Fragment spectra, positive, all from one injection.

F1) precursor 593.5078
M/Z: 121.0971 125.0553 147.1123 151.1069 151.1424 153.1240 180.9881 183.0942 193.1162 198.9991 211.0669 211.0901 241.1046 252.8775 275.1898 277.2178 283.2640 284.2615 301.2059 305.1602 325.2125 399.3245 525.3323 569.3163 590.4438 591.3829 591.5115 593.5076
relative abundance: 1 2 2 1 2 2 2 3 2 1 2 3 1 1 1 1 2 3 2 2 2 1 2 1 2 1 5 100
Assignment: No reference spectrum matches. No confident formula. By mass alone: 151.1069 C5H15N2O3+, 147.1123 C6H15N2O2+, 121.0971 C4H13N2O2+. Eluted at 11.3 min.

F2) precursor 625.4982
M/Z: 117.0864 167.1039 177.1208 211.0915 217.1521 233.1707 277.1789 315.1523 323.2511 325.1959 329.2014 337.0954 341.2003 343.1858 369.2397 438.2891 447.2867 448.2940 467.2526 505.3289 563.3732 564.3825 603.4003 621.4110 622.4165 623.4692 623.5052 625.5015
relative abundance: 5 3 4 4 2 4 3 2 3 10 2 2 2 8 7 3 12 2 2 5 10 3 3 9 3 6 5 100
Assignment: Tentative composition C35H70NaO7+. Another ion of the same compound would help confirm this. Eluted at 11.3 min.

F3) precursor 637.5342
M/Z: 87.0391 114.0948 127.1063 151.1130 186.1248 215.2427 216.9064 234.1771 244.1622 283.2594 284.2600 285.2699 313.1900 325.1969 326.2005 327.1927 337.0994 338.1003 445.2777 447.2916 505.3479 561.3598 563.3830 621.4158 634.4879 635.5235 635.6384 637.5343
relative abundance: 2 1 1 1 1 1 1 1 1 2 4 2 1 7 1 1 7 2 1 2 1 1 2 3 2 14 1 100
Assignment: Tentative composition C39H73O6+. This scan alone may not settle the call. Eluted at 11.4 min.

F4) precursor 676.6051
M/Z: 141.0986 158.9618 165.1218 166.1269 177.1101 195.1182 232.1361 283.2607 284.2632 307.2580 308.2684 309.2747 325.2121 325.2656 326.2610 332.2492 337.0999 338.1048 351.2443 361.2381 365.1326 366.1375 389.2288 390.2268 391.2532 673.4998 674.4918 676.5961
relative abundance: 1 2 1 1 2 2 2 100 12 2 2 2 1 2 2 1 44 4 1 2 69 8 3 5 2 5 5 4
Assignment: Tentative composition C39H82NO7+. Eluted at 11.4 min.

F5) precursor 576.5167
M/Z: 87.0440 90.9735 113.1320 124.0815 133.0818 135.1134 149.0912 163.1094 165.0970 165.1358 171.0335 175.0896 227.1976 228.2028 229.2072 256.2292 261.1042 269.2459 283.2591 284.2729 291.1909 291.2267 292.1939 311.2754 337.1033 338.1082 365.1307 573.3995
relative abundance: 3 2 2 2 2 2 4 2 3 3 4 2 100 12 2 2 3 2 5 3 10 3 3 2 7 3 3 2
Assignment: Composition C33H70NO6+; not identified further. This scan alone may not settle the call. Some main peaks are unassigned, so the spectrum may be mixed. Eluted at 11.5 min.

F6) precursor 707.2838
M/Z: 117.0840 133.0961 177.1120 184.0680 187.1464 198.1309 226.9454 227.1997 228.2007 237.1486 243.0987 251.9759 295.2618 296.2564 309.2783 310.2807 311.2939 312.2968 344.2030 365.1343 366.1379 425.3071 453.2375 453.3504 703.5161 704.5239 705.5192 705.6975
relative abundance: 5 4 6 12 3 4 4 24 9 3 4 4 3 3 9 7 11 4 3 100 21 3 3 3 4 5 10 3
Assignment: Tentative composition C40H44NaO10+. This scan alone may not settle the call. (p = 0.76). Eluted at 11.5 min.
Fragment ions: 227.1997 C14H27O2+; 365.1343 C20H22NaO5+

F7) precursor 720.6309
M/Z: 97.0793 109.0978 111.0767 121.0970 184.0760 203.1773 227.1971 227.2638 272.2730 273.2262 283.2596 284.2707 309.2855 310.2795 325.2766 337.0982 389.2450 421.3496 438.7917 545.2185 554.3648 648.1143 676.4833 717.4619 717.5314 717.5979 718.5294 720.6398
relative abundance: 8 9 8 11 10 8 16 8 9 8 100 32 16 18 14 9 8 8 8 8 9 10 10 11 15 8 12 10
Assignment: Tentative composition C41H86NO8+. This scan alone may not settle the call. Some main peaks are unassigned, so the spectrum may be mixed. Eluted at 11.6 min.

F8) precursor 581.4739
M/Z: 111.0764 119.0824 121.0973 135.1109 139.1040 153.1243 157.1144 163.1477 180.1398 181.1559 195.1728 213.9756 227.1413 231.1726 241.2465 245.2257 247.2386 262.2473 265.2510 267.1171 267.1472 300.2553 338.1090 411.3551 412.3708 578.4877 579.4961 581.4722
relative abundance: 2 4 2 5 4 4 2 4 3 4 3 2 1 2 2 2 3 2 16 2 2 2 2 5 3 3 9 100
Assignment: Tentative composition C33H66NaO6+. Another ion of the same compound would help confirm this. Eluted at 11.6 min.

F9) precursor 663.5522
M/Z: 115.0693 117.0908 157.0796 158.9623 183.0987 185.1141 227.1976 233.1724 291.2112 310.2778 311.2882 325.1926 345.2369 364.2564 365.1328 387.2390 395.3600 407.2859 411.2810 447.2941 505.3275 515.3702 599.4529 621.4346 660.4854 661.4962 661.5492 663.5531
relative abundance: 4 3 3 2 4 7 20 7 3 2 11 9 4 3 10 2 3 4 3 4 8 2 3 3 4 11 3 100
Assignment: Tentative composition C41H75O6+. This scan alone may not settle the call. Eluted at 11.6 min.

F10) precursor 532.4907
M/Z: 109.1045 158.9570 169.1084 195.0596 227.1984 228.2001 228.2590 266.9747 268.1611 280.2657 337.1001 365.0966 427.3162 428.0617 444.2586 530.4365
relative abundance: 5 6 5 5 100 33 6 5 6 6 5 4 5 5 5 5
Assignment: Composition C31H66NO5+; not identified further. This scan alone may not settle the call. Eluted at 11.7 min.

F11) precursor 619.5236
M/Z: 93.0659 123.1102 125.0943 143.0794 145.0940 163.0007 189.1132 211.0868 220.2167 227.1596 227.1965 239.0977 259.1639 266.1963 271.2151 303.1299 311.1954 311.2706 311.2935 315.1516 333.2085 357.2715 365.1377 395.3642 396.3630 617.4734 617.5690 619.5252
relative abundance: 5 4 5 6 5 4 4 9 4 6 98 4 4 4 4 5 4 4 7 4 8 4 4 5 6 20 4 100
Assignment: Tentative composition C37H72NaO5+. Another ion of the same compound would help confirm this. Some main peaks are unassigned, so the spectrum may be mixed. Eluted at 11.7 min.

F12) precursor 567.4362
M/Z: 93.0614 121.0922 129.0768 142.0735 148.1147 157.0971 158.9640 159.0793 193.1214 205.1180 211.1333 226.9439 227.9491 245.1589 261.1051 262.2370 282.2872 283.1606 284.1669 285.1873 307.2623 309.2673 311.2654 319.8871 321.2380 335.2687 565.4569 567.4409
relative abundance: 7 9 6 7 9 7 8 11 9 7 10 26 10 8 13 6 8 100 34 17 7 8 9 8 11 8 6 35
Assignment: Tentative composition C37H59O4+. This scan alone may not settle the call. Some main peaks are unassigned, so the spectrum may be mixed. Eluted at 11.7 min.

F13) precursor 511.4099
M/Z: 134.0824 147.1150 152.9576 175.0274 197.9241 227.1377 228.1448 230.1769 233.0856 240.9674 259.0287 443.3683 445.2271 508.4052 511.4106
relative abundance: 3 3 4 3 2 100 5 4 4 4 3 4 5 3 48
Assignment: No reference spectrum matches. Formula candidates: C29H55N2O5+ (40% of fragment height). Eluted at 11.7 min.

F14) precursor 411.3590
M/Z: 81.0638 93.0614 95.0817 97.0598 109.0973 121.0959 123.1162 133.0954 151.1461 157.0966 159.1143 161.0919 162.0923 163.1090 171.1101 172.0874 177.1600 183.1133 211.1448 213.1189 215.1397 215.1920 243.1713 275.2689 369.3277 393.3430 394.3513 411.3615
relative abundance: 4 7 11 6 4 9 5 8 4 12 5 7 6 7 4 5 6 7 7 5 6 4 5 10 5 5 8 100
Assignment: Composition C29H47O+; not identified further. This scan alone may not settle the call. Eluted at 11.7 min.

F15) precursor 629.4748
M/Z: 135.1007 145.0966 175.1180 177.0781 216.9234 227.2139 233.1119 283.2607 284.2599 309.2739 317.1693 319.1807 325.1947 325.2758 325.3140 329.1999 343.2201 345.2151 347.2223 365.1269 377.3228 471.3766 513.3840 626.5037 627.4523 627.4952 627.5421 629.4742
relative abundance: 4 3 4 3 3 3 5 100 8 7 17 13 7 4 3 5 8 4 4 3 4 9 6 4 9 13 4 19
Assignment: Tentative composition C39H65O6+. This scan alone may not settle the call. Eluted at 11.8 min.

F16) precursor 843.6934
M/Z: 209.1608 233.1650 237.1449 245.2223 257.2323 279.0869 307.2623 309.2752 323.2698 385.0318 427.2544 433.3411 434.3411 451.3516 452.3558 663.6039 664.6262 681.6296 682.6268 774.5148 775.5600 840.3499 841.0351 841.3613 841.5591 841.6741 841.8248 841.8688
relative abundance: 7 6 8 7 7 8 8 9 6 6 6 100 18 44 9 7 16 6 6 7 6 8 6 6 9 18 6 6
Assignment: Tentative composition C58H92NaO2+. This scan alone may not settle the call. (p = 0.82). Eluted at 11.8 min.
Fragment ions: 307.2623 C20H35O2+; 309.2752 C18H38NaO2+; 433.3411 C29H46NaO+; 451.3516 C29H48NaO2+

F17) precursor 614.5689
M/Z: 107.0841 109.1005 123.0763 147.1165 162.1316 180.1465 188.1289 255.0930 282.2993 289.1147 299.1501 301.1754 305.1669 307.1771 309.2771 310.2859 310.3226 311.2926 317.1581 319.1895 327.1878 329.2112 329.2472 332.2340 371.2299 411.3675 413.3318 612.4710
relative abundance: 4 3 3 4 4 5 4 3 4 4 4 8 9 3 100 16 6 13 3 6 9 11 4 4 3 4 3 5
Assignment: Tentative composition C37H76NO5+. (p = 0.60). Eluted at 11.8 min.
Fragment ions: 147.1165 C11H15+; 309.2771 C20H37O2+; 311.2926 C20H39O2+

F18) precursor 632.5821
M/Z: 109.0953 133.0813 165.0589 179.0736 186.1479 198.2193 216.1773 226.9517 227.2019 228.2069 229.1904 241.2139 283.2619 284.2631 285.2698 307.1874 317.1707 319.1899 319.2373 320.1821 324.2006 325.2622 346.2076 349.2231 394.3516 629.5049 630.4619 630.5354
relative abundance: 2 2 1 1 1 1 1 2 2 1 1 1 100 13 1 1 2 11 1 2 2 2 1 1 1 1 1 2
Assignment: [M+NH4]+ of C37H74O6; a weak lead is CCCCCCCCCCCCCCCC(=O)OCCOCCOCCOCCOCCCCCCCCCCCCC or something close to it. (p = 0.51). Eluted at 11.9 min.
Fragment ions: 283.2619 C18H35O2+
Structure candidates for C37H74O6 [M+NH4]+, most likely first: CCCCCCCCCCCCCCCC(=O)OCCOCCOCCOCCOCCCCCCCCCCCCC: 0.39; none of these: 0.61

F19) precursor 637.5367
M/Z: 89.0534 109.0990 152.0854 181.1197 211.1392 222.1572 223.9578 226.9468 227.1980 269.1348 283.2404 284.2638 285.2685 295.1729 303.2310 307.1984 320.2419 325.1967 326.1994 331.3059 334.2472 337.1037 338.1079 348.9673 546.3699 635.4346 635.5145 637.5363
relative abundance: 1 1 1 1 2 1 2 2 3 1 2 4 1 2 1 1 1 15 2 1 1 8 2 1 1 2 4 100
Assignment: Tentative composition C39H73O6+. This scan alone may not settle the call. Eluted at 11.9 min.

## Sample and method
Sample origin: Homo sapiens
Instrument: maXis
Study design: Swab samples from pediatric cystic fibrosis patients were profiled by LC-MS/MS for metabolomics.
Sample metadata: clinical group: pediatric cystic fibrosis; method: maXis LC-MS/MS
Title: Pediatric CF samples
